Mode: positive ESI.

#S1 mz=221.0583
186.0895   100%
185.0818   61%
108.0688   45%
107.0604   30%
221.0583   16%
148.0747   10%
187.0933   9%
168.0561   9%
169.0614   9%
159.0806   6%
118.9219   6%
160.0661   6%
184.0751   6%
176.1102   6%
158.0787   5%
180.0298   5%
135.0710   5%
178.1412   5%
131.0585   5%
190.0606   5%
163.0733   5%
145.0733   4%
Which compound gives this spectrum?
Mass differences fit HCl to 185.0818. Likely formula C10H9ClN4 ([M+H]+, ion C10H10ClN4+). RT 0.6 min.

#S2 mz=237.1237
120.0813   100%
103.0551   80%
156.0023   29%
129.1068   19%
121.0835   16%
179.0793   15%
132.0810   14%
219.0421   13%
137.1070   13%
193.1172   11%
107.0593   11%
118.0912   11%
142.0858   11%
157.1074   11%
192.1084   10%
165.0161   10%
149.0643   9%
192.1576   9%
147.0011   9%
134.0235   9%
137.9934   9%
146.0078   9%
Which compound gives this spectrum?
Likely formula C12H16N2O3 ([M+H]+, ion C12H17N2O3+). RT 0.8 min.

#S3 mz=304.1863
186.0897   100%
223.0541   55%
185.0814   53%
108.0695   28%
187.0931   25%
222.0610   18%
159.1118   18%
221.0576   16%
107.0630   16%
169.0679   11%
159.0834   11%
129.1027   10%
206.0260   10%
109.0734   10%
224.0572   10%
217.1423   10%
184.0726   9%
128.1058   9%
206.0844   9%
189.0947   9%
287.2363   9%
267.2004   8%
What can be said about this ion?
No confident match or formula. RT 0.9 min.

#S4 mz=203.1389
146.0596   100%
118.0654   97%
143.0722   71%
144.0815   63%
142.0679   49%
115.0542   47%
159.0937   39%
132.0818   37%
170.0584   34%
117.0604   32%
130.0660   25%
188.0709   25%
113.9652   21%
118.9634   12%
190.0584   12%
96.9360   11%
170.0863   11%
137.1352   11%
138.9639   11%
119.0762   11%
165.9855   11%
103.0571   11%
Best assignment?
Composition C9H19N2O3+; not identified further. Some main peaks are unassigned, so the spectrum may be mixed. RT 1.1 min.

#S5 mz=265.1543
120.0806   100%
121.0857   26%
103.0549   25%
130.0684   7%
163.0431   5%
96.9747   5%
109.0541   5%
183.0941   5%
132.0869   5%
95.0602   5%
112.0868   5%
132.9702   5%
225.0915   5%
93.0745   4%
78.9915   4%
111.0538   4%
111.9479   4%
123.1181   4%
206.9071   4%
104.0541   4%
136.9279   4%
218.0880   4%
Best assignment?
[M+H]+ of C14H20N2O3; a weak lead is Phenylalanylvaline, CC(C)C(NC(=O)C(N)Cc1ccccc1)C(=O)O or something close to it. Likely class: Carboxylic acids and derivatives. RT 1.8 min.
Possible structures for C14H20N2O3 [M+H]+ (probability): Phenylalanylvaline, CC(C)C(NC(=O)C(N)Cc1ccccc1)C(=O)O, p=0.14 | none of these, p=0.86

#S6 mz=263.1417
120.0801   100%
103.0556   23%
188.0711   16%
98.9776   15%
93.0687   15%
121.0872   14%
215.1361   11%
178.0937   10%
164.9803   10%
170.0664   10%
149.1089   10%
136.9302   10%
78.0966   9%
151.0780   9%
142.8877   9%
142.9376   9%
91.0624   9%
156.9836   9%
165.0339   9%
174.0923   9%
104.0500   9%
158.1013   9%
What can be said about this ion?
Low-mass fragments fit 103.0556 C8H7+. RT 1.9 min.

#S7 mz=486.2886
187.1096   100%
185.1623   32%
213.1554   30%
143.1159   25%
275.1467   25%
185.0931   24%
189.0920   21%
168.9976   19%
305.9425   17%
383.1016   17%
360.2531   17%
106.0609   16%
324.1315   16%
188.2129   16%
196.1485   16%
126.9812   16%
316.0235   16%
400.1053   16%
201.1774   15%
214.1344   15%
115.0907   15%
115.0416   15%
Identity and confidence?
Tentative composition C22H40N5O7+. This scan alone may not settle the call. RT 2.5 min.

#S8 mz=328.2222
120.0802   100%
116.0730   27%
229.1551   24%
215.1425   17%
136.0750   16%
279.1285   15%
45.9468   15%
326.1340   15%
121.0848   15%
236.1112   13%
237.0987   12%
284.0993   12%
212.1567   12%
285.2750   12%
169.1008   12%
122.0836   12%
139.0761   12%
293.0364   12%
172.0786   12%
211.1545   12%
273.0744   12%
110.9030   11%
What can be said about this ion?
Tentative composition C16H30N3O4+. This spectrum alone may not be enough to confirm it. Some main peaks are unassigned, so the spectrum may be mixed. RT 2.7 min.

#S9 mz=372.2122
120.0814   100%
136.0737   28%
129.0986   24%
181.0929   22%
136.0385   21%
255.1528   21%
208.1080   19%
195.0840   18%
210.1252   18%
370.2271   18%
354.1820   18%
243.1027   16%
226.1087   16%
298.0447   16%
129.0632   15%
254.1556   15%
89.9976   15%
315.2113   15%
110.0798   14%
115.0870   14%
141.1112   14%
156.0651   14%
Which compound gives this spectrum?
Low-mass fragments fit 120.0814 C8H10N+, 115.0870 C5H11N2O+. Often a marker: 120.0814 (phenylalanine immonium); isomers are possible. RT 2.8 min.

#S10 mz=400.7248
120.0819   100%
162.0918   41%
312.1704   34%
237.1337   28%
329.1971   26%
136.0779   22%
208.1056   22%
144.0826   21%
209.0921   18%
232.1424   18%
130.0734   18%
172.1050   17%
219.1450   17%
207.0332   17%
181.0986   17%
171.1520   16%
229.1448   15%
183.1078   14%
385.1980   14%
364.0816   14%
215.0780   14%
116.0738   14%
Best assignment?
Low-mass fragments fit 120.0819 C8H10N+. Often a marker: 120.0819 (phenylalanine immonium); isomers are possible. RT 2.9 min.

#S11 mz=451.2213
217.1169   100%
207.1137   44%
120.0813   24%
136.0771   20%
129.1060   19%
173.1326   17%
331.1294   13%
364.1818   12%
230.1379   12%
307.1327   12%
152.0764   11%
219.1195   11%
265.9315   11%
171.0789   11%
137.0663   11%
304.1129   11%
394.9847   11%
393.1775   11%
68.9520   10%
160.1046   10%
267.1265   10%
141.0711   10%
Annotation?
Low-mass fragments fit 173.1326 C13H17+, 141.0711 C11H9+, 136.0771 C8H10NO+, 120.0813 C8H10N+. Often a marker: 136.0771 (tyrosine immonium), 120.0813 (phenylalanine immonium); isomers are possible. RT 2.9 min.

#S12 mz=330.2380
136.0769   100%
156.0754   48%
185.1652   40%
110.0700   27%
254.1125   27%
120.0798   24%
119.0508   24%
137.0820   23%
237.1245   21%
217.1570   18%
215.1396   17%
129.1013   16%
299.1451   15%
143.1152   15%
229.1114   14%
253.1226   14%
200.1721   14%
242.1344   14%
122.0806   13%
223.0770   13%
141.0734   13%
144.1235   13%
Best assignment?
Tentative composition C16H32N3O4+. This scan alone may not settle the call. RT 3.1 min.

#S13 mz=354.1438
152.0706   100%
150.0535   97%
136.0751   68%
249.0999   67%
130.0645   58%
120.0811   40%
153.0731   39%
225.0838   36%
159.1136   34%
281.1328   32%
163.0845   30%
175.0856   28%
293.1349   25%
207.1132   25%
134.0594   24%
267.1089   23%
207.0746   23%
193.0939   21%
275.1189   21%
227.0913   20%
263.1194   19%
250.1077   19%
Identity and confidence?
Likely formula C19H19N3O4 ([M+H]+, ion C19H20N3O4+). This scan alone may not settle the call. RT 3.2 min.
Possible structures for C19H19N3O4 [M+H]+ (probability): Cc1ncc(CO)c(C2NC(C(=O)O)Cc3c2[nH]c2ccccc32)c1O, p=0.37 | Cc1ncc(CO)c(C=NC(Cc2c[nH]c3ccccc23)C(=O)O)c1O, p=0.07 | O=C(O)C1=CC(=CC=NC(Cc2c[nH]c3ccccc23)C(=O)O)CCN1, p=0.03 | none of these, p=0.53

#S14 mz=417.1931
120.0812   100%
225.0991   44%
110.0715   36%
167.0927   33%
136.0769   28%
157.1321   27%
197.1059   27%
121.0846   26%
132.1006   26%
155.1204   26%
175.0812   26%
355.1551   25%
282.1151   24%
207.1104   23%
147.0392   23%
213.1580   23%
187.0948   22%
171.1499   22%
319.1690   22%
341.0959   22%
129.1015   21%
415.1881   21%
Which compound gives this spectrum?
Low-mass fragments fit 136.0769 C8H10NO+, 120.0812 C8H10N+. Often a marker: 136.0769 (tyrosine immonium), 120.0812 (phenylalanine immonium); isomers are possible. RT 3.3 min.

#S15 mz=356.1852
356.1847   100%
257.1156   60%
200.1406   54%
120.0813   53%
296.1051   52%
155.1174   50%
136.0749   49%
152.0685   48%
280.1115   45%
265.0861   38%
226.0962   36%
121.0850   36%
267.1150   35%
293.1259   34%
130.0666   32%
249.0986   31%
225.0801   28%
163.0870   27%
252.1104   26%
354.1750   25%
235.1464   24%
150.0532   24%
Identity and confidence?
Tentative composition C21H26NO4+. RT 3.4 min.

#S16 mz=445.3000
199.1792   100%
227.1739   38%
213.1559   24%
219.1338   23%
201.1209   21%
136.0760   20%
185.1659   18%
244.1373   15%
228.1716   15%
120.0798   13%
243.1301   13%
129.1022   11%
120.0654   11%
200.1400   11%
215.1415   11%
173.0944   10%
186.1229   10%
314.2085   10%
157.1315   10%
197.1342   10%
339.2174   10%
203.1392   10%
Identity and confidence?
Composition C21H41N4O6+; not identified further. This scan alone may not settle the call. RT 3.4 min.

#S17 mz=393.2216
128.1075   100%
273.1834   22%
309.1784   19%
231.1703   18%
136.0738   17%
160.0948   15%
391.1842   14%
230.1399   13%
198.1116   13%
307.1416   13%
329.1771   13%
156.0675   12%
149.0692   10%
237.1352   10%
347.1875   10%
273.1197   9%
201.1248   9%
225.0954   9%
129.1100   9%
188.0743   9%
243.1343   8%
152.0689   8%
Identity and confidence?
Mass differences fit C6H10O5 to 231.1703. RT 3.4 min.

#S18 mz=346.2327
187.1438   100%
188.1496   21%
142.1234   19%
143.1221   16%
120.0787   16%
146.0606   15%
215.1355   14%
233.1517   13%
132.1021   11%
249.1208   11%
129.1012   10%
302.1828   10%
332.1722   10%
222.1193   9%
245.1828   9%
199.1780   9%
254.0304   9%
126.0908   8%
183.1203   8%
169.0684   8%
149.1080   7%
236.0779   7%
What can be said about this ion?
Likely formula C16H31N3O5 ([M+H]+, ion C16H32N3O5+). Likely class: Polypeptides. This scan alone may not settle the call. RT 3.5 min.
Possible structures for C16H31N3O5 [M+H]+ (probability): Thr-Ile-Leu, CCC(C)C(NC(=O)C(N)C(C)O)C(=O)NC(CC(C)C)C(=O)O, p=0.08 | Thr-Ile-Ile, CCC(C)C(NC(=O)C(NC(=O)C(N)C(C)O)C(C)CC)C(=O)O, p=0.06 | Thr-Leu-Ile, CCC(C)C(NC(=O)C(CC(C)C)NC(=O)C(N)C(C)O)C(=O)O, p=0.04 | Thr-Leu-Leu, CC(C)CC(NC(=O)C(CC(C)C)NC(=O)C(N)C(C)O)C(=O)O, p=0.04 | none of these, p=0.78

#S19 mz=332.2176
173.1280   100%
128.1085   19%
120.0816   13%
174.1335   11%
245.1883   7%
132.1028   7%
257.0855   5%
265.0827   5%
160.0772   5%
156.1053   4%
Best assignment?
Tentative composition C15H30N3O5+. RT 3.5 min.
Possible structures for C15H29N3O5 [M+H]+ (probability): Ser-Leu-Leu, CC(C)CC(NC(=O)C(CC(C)C)NC(=O)C(N)CO)C(=O)O, p=0.15 | Ser-Ile-Ile, CCC(C)C(NC(=O)C(NC(=O)C(N)CO)C(C)CC)C(=O)O, p=0.13 | Ser-Ile-Leu, CCC(C)C(NC(=O)C(N)CO)C(=O)NC(CC(C)C)C(=O)O, p=0.08 | Thr-Val-Leu, CC(C)CC(NC(=O)C(NC(=O)C(N)C(C)O)C(C)C)C(=O)O, p=0.07 | Thr-Val-Ile, CCC(C)C(NC(=O)C(NC(=O)C(N)C(C)O)C(C)C)C(=O)O, p=0.04 | none of these, p=0.53

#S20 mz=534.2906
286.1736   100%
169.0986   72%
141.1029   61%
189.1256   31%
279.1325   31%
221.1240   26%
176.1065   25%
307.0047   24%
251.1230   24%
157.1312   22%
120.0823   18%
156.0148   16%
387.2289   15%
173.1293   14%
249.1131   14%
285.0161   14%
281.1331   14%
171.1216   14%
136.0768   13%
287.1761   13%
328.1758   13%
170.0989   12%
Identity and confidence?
Low-mass fragments fit 136.0768 C8H10NO+. RT 3.6 min.

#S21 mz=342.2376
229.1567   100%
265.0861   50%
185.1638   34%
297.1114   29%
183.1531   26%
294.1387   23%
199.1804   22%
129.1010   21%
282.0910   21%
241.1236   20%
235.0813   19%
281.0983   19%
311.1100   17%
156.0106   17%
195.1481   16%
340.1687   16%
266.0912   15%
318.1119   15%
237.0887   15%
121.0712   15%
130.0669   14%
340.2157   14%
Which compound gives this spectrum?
Composition C17H32N3O4+; not identified further. This scan alone may not settle the call. Some main peaks are unassigned, so the spectrum may be mixed. RT 3.6 min.

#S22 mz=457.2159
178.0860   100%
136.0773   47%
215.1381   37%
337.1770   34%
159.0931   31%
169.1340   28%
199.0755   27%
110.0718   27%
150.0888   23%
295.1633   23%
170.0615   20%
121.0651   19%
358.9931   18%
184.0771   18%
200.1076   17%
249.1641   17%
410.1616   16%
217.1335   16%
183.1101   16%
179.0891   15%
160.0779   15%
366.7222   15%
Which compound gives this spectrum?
Mass differences fit C6H10O5 to 295.1633. RT 3.6 min.

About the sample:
Species: Homo sapiens
Acquired on: maXis
Study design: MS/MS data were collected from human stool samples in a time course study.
This injection: material: stool; method: maXis instrument, MS/MS
Data set: Human Stool Study from Human Stool
